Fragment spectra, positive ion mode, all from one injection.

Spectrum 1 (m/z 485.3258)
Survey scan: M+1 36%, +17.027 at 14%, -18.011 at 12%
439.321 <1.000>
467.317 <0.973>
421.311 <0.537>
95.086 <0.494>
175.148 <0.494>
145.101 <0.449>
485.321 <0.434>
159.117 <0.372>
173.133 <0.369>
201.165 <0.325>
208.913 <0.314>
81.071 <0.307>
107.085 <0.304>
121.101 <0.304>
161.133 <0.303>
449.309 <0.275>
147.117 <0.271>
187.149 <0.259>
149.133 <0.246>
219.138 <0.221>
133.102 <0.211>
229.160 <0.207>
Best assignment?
Ion C30H45O5+, likely [M+H]+ of C30H44O5; structure open. This scan alone may not settle the call. (p = 0.91). Eluted at 893 s. Energy setting: 30.
Fragment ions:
- m/z 485.321 C30H45O5+ precursor
- m/z 467.317 C30H43O4+ (loss of H2O)
- m/z 439.321 C29H43O3+ (loss of CH2O2)
- m/z 421.311 C29H41O2+ (loss of CH2O2 + H2O)
- m/z 229.160 C16H21O+
- m/z 219.138 C14H19O2+
- m/z 201.165 C15H21+
- m/z 187.149 C14H19+
- m/z 175.148 C13H19+
- m/z 173.133 C13H17+
- m/z 161.133 C12H17+
- m/z 159.117 C12H15+
- m/z 149.133 C11H17+
- m/z 147.117 C11H15+
- m/z 145.101 C11H13+
- m/z 133.102 C10H13+
- m/z 121.101 C9H13+
- m/z 107.085 C8H11+
- m/z 95.086 C7H11+
- m/z 81.071 C6H9+
Chance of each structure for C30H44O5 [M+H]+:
- C=C(C)C1CCC2(C(=O)O)CCC3(C(=O)O)C(CCC4C5(C)CCC(=O)C(C)(C)C5CCC43C)C12 (0.09)
- CC1(C(=O)O)CC(O)C2(C)CCC3(C)C(=CC(=O)C4C5(C)CCC(=O)C(C)(C)C5CCC43C)C2C1 (0.03)
- Propapyriogenin A2, CC1(C)CC2C3=CC(O)C4C5(C)CCC(=O)C(C)(C)C5CCC4(C)C3(C)CCC2(C(=O)O)CC1=O (0.03)
- none of these (0.85)

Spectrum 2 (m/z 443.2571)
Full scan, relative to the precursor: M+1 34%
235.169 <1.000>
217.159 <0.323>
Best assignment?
Formula candidates: C22H39N2O5S+ (85% of fragment height); C30H35O3+ (78% of fragment height); C23H40O6P+ (78% of fragment height). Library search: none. Eluted at 893 s. Energy setting: 30.

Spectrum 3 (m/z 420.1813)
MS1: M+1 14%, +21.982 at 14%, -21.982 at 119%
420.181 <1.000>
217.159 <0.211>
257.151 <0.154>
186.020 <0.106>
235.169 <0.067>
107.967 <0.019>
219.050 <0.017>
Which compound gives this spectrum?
Ion C20H31NNaO5S+, likely [M+Na]+ of C20H31NO5S; structure open. (p = 0.75). Eluted at 894 s. Energy setting: 30.
Fragment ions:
- m/z 420.181 C20H31NNaO5S+ precursor
- m/z 257.151 C15H22NaO2+ (loss of C5H9NO3S)
- m/z 235.169 C15H23O2+ (loss of C5H8NNaO3S)
- m/z 217.159 C15H21O+

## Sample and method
Mass spectrometer: Thermo Q Exactive Orbitrap
Run type: pooled QC
This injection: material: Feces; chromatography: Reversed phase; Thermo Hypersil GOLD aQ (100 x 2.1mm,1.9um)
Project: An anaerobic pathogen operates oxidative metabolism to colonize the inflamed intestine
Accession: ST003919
